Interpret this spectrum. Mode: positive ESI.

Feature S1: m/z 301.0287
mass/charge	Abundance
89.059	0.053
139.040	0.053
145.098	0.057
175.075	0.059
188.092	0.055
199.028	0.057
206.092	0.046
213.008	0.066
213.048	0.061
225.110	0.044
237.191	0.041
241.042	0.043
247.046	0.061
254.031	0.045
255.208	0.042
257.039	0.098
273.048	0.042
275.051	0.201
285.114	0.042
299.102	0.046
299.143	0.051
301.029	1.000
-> Mass differences fit CO2 to 257.039. Small ions: 89.059 C4H9O2+. Elutes at 2.9 min.

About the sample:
Source: Homo sapiens
Acquired on: maXis
Study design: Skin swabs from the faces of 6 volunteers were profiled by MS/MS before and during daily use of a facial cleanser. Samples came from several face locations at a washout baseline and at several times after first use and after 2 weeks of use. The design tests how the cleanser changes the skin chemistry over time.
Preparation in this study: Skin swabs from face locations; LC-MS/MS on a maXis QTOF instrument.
Material: facial skin swab
Time: day 14, 0 hours after use
Treatment: Colgate facial cleanser
Title: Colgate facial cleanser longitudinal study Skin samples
